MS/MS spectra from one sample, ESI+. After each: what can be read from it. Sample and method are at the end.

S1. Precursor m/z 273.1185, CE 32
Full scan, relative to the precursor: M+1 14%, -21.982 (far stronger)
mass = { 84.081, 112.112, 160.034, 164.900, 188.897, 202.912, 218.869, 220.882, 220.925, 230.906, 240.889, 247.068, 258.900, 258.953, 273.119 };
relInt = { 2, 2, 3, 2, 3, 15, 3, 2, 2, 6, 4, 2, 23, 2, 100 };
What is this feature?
Fragments with one fitting formula: 84.081 C5H10N+. Retention time: 5.0 min.

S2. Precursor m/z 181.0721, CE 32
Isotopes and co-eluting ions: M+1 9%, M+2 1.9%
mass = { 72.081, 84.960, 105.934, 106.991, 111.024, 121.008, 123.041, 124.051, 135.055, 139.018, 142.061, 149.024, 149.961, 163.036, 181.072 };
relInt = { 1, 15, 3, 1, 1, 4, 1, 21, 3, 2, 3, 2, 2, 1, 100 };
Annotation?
Likely Theophylline, Cn1c(=O)c2[nH]cnc2n(C)c1=O (C7H8N4O2, [M+H]+). Retention time: 5.0 min.

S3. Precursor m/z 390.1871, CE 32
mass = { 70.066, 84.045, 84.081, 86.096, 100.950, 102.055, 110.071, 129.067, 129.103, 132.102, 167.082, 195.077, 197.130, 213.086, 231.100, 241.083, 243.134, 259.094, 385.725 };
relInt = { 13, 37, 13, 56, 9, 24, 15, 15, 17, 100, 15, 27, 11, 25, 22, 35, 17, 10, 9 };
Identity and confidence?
[M+H]+ of C16H27N3O8; a weak lead is Glu-Glu-Leu, CC(C)CC(NC(=O)C(CCC(=O)O)NC(=O)C(N)CCC(=O)O)C(=O)O or something close to it. Retention time: 5.0 min.
Candidates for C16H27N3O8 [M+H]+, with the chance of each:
Glu-Glu-Leu, CC(C)CC(NC(=O)C(CCC(=O)O)NC(=O)C(N)CCC(=O)O)C(=O)O, p=0.34
Glu-Glu-Ile, CCC(C)C(NC(=O)C(CCC(=O)O)NC(=O)C(N)CCC(=O)O)C(=O)O, p=0.10
other, p=0.56
Assigned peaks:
70.066: C4H8N+
84.045: C4H6NO+
84.081: C5H10N+
86.096: C5H12N+
102.055: C4H8NO2+
110.071: C5H8N3+
129.103: C6H13N2O+
132.102: C6H14NO2+
167.082: C8H11N2O2+
195.077: C9H11N2O3+
243.134: C11H19N2O4+

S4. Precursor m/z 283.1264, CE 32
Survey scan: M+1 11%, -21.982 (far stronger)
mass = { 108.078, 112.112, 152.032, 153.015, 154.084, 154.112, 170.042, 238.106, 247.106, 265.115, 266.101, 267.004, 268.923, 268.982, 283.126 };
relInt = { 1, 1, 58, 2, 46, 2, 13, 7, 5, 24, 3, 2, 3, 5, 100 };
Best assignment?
[M+Na]+ of C11H20N2O5; a weak lead is gamma-Glutamylleucine, CC(C)CC(NC(=O)CCC(N)C(=O)O)C(=O)O or something close to it. Retention time: 5.0 min.
Candidates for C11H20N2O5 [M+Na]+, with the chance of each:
gamma-Glutamylleucine, CC(C)CC(NC(=O)CCC(N)C(=O)O)C(=O)O, p=0.15
gamma-Glu-Ile, CCC(C)C(NC(=O)CCC(N)C(=O)O)C(=O)O, p=0.05
other, p=0.80
Assigned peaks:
152.032: C5H7NNaO3+
154.084: C6H13NNaO2+
170.042: C5H9NNaO4+
238.106: C10H17NNaO4+ (loss of CH3NO)
265.115: C11H18N2NaO4+ (loss of H2O)
266.101: C11H17NNaO5+ (loss of NH3)
283.126: precursor

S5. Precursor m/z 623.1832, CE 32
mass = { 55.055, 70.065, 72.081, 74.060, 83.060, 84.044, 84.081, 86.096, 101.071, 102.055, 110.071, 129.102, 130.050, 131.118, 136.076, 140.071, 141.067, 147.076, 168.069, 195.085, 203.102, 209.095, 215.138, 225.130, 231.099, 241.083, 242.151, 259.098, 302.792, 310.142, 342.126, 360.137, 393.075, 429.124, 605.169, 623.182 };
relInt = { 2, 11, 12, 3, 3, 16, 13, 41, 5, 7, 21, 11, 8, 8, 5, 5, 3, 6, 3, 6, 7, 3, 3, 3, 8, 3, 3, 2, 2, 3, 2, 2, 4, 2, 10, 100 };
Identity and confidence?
Candidate ion formulas, none certain: C26H31N4O14+ (score 0.29, explains 90%). Fragments with one fitting formula: 147.076 C5H11N2O3+, 140.071 C7H10NO2+, 136.076 C8H10NO+, 131.118 C6H15N2O+, 130.050 C5H8NO3+, 129.102 C6H13N2O+, 110.071 C5H8N3+, 102.055 C4H8NO2+, 101.071 C4H9N2O+, 86.096 C5H12N+, 84.081 C5H10N+, 84.044 C4H6NO+, 83.060 C4H7N2+, 74.060 C3H8NO+, 72.081 C4H10N+, 70.065 C4H8N+, 55.055 C4H7+. The spectrum may be mixed. Retention time: 5.0 min.

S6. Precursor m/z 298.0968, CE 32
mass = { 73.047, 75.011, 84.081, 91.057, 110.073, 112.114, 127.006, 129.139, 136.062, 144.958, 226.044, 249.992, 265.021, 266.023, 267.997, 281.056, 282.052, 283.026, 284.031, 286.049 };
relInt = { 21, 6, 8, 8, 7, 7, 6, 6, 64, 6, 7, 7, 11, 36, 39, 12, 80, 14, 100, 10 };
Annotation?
Composition C11H16N5O3S+; not identified further. Much of the strong signal is not assigned to this ion. Retention time: 5.1 min.

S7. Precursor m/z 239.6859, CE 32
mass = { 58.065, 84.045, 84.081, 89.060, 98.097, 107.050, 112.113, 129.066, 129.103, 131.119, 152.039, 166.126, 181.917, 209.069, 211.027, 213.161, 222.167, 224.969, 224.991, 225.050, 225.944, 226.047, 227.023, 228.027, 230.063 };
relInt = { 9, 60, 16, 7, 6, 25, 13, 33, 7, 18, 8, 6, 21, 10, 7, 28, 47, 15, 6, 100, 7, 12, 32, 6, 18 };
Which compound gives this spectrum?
Not annotated. The spectrum may be mixed. Retention time: 5.1 min.

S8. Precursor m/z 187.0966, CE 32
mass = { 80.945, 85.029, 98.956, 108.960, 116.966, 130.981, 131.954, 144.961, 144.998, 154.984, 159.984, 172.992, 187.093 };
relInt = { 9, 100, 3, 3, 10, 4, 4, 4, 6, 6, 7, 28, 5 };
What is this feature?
Tentative composition C9H15O4+. The spectrum may be mixed. Retention time: 5.0 min.
Assigned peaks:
85.029: C4H5O2+

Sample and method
Source: Homo sapiens
MS platform: Thermo Q Exactive HF-X Orbitrap
This injection: material: seminal plasma; birth outcome: Not-live birth; clinical group: low semen quality; chromatography: Reversed phase; Acquity UPLC HSS T3 C18 (100 x 2.1mm, 1.8um)
Title: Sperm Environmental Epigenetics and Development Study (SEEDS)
